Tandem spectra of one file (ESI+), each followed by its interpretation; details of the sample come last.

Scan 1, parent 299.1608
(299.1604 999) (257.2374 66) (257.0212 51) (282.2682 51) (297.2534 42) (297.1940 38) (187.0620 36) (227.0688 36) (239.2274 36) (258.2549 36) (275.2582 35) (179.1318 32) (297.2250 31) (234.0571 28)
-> Ion formula probably C17H24NaO3+. This ion alone may not settle the call. Retention time: 345 s.

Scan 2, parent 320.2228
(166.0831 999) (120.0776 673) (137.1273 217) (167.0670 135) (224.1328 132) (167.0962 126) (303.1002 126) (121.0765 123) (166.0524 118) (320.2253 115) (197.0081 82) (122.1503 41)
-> Ion formula probably C19H30NO3+. Some main peaks are unassigned, so the spectrum may be mixed. Retention time: 345 s.

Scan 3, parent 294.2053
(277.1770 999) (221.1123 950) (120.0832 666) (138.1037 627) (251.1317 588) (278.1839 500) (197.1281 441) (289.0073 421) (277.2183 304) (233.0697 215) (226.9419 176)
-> Ion formula probably C17H28NO3+. Some main peaks are unassigned, so the spectrum may be mixed. Retention time: 346 s.

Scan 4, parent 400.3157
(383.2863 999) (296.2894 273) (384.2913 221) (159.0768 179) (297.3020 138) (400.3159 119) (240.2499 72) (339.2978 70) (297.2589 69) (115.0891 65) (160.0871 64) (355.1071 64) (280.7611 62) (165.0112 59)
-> C21H42N3O4+; most likely C21H41N3O4 as [M+H]+. No structure assigned. Class: Carboxylic acids and derivatives. This scan alone may not settle the call. Retention time: 349 s.
Peak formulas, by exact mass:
- 400.3159 precursor
- 383.2863 C21H39N2O4+ (loss of NH3)
- 339.2978 C20H39N2O2+ (loss of CH3NO2)
- 160.0871 C9H10N3+
- 159.0768 C6H11N2O3+
Ranked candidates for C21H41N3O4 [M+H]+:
- Citrulline-C15:0, CCCCCCCCCCCCCCC(=O)NC(CCCNC(N)=O)C(=O)O (in silico), p=0.08
- other, p=0.92

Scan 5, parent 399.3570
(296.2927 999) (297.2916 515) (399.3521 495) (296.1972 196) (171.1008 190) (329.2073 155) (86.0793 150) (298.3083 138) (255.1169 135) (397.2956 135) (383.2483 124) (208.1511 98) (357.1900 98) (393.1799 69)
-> Tentatively pendecamaine, CCCCCCCCCCCCCCCC(=O)NCCC[N+](C)(C)CC(=O)[O-] or a related isomer (C23H46N2O3, [M+H]+). Retention time: 350 s.
Peak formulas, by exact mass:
- 298.3083 C19H40NO+
- 297.2916 C18H37N2O+
- 296.2927 C19H38NO+
- 171.1008 C9H15O3+
Ranked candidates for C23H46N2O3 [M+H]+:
- pendecamaine, CCCCCCCCCCCCCCCC(=O)NCCC[N+](C)(C)CC(=O)[O-], p=0.59
- other, p=0.41

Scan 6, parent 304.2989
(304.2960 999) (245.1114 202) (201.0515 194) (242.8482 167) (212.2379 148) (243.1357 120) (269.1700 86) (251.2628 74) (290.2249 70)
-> Ion formula probably C21H38N+. Retention time: 355 s.

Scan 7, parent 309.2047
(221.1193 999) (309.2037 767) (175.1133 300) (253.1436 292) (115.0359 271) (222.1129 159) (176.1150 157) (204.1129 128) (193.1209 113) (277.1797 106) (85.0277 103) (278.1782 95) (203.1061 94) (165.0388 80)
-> Ion formula probably C18H29O4+. Retention time: 356 s.
Peak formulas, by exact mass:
- 309.2037 precursor
- 277.1797 C17H25O3+ (loss of CH4O)
- 253.1436 C14H21O4+ (loss of C4H8)
- 221.1193 C13H17O3+ (loss of C5H12O)
- 193.1209 C12H17O2+
- 175.1133 C12H15O+
- 85.0277 C4H5O2+
Ranked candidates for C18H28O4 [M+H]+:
- 5-O-Methylembelin, CCCCCCCCCCCC1=C(O)C(=O)C=C(OC)C1=O, p=0.33
- COC(=O)CCCC(C)(C)c1cc(O)c(C(C)(C)C)cc1O, p=0.06
- CCc1c(C)c(C)c(C)c(OCOC)c1C(=O)OC(C)(C)C, p=0.04
- other, p=0.57

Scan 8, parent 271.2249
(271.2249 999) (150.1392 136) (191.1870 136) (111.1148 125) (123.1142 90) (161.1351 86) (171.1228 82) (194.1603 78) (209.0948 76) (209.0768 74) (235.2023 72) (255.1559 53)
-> Ion formula probably C16H31O3+. This scan alone may not settle the call. Retention time: 356 s.

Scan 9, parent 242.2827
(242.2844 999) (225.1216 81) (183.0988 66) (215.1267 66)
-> Ion formula probably C16H36N+. Retention time: 364 s.

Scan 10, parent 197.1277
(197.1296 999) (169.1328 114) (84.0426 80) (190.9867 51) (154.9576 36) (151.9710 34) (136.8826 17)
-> Ion formula probably C10H17N2O2+. May be an in-source fragment. Retention time: 366 s.
Peak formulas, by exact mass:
- 197.1296 precursor
- 169.1328 C9H17N2O+ (loss of CO)
- 84.0426 C4H6NO+

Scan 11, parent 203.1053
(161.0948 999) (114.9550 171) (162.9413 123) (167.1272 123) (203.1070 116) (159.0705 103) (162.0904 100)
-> Tentatively CC(=O)c1ccc2c(c1)C=CC(C)(C)O2 (C13H14O2, [M+H]+). Retention time: 367 s.
Peak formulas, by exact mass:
- 203.1070 precursor
- 161.0948 C11H13O+ (loss of C2H2O)
Ranked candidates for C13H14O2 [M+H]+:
- CC(=O)c1ccc2c(c1)C=CC(C)(C)O2, p=0.52
- octadecanoyl-[ACP], C=C(C)C1Cc2cc(C(C)=O)ccc2O1, p=0.03
- other, p=0.45

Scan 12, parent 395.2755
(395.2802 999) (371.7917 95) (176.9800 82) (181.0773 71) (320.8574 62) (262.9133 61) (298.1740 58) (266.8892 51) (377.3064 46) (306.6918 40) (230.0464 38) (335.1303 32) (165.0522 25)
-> Ion formula probably C21H40NaO5+. This ion alone may not settle the call. Retention time: 373 s.

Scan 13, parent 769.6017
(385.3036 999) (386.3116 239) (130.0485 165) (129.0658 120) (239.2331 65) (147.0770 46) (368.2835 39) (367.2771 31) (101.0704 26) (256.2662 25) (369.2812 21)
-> C42H81N4O8+; most likely C21H40N2O4 as [2M+H]+. No structure assigned. This ion alone may not settle the call. Retention time: 375 s.
Peak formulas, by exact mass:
- 385.3036 C21H41N2O4+
- 147.0770 C5H11N2O3+
- 129.0658 C5H9N2O2+

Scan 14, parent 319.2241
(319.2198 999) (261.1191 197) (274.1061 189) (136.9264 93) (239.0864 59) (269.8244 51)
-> Composition C18H32NaO3+; not identified further. This ion alone may not settle the call. Retention time: 376 s.

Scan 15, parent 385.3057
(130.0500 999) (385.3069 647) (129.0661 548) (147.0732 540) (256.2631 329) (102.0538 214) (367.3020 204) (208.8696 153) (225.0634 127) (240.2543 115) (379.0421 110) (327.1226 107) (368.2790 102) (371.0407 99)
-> [M+H]+ of C21H40N2O4; probably Gln-C16:0, CCCCCCCCCCCCCCCC(=O)NC(CCC(N)=O)C(=O)O or a near isomer. Class: Carboxylic acids and derivatives. Retention time: 377 s.
Peak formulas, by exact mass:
- 385.3069 precursor
- 368.2790 C21H38NO4+ (loss of NH3)
- 256.2631 C16H34NO+
- 130.0500 C5H8NO3+
- 129.0661 C5H9N2O2+
- 102.0538 C4H8NO2+
Ranked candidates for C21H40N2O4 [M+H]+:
- Gln-C16:0, CCCCCCCCCCCCCCCC(=O)NC(CCC(N)=O)C(=O)O, p=0.36
- 2-amino-5-(hexadecanoylamino)-5-oxopentanoic acid, CCCCCCCCCCCCCCCC(=O)NC(=O)CCC(N)C(=O)O, p=0.08
- 5-amino-4-(hexadecanoylamino)-5-oxopentanoic acid, CCCCCCCCCCCCCCCC(=O)NC(CCC(=O)O)C(N)=O, p=0.05
- other, p=0.51

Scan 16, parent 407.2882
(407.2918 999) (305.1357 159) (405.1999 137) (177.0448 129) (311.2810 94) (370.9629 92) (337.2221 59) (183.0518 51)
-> Composition C21H40N2NaO4+; not identified further. This ion alone may not settle the call. Retention time: 377 s.

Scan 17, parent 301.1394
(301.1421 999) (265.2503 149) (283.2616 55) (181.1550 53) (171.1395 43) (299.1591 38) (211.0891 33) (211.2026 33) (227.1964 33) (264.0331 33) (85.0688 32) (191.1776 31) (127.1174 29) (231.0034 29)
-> Ion formula probably C16H22NaO4+. This scan alone may not settle the call. Retention time: 381 s.

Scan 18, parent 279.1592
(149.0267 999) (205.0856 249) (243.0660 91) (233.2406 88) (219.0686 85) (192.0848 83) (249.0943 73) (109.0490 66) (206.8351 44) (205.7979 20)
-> Tentatively Dibutyl phthalate, CCCCOC(=O)c1ccccc1C(=O)OCCCC or a related isomer (C16H22O4, [M+H]+). Some main peaks are unassigned, so the spectrum may be mixed. Retention time: 381 s.

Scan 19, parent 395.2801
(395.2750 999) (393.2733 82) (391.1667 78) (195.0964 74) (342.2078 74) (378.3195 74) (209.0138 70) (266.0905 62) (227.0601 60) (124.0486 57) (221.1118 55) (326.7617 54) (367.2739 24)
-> Ion formula probably C21H40NaO5+. This ion alone may not settle the call. Retention time: 381 s.

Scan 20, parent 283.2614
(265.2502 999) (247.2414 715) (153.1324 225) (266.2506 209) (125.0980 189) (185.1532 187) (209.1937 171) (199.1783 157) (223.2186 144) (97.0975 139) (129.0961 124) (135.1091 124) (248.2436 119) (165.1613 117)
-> Composition C18H35O2+; not identified further. Some main peaks are unassigned, so the spectrum may be mixed. Retention time: 383 s.

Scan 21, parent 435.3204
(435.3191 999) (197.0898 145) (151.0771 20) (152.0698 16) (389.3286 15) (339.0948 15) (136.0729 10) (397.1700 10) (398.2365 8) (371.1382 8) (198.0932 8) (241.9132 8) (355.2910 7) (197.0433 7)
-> C23H44N2NaO4+; most likely C23H44N2O4 as [M+Na]+. No structure assigned. Class: Carboxylic acids and derivatives. This ion alone may not settle the call. Retention time: 384 s.
Peak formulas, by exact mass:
- 435.3191 precursor
- 136.0729 C6H11NNaO+

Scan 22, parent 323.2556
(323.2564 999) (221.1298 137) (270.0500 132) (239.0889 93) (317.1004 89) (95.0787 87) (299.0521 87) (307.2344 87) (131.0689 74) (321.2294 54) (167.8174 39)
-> Ion formula probably C20H35O3+. This scan alone may not settle the call. Retention time: 384 s.

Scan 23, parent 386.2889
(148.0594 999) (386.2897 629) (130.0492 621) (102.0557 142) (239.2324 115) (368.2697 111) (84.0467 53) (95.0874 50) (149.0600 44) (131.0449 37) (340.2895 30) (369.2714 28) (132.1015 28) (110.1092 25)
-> [M+H]+ of C21H39NO5; probably N-Palmitoyl glutamic acid, CCCCCCCCCCCCCCCC(=O)NC(CCC(=O)O)C(=O)O or a near isomer. Class: Carboxylic acids and derivatives. Retention time: 388 s.
Peak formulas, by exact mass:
- 386.2897 precursor
- 148.0594 C5H10NO4+
- 130.0492 C5H8NO3+
- 102.0557 C4H8NO2+
Ranked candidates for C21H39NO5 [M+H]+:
- N-Palmitoyl glutamic acid, CCCCCCCCCCCCCCCC(=O)NC(CCC(=O)O)C(=O)O, p=0.88
- other, p=0.12

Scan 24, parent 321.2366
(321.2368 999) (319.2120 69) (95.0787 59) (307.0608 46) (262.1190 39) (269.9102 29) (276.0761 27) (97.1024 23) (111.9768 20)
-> Composition C18H34NaO3+; not identified further. This ion alone may not settle the call. Retention time: 391 s.

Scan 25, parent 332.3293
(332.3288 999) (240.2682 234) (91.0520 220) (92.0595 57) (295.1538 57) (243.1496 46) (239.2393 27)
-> Composition C23H42N+; not identified further. This scan alone may not settle the call. Retention time: 392 s.

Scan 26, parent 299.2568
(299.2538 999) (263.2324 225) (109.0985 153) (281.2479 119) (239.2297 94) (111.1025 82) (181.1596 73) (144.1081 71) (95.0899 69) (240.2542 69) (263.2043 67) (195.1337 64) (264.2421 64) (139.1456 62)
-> Ion formula probably C18H35O3+. Retention time: 395 s.

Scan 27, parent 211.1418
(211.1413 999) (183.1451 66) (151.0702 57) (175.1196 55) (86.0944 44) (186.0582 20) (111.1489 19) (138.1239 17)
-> Composition C11H19N2O2+; not identified further. This scan alone may not settle the call. Retention time: 396 s.

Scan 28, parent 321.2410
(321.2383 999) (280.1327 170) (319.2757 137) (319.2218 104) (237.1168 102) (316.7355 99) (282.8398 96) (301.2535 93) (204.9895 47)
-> Ion formula probably C18H34NaO3+. This ion alone may not settle the call. Retention time: 398 s.

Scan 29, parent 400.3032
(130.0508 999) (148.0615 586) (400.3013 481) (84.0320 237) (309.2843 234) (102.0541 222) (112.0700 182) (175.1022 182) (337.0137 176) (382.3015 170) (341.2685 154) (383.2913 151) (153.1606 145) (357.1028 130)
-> C22H42NO5+; most likely C22H41NO5 as [M+H]+. No structure assigned. Class: Carboxylic acids and derivatives. Retention time: 402 s.
Peak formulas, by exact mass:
- 400.3013 precursor
- 341.2685 C20H37O4+ (loss of C2H5NO)
- 148.0615 C5H10NO4+
- 130.0508 C5H8NO3+
- 102.0541 C4H8NO2+

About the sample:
Sample origin: Staphylococcus epidermidis
Instrument: maXis
Run details: medium: Tryptic Soy Broth; setting: healthy human skin isolate; extract: methanol; material: bacterial culture supernatant extract
Title: Staphylococcus healthy skin isolates
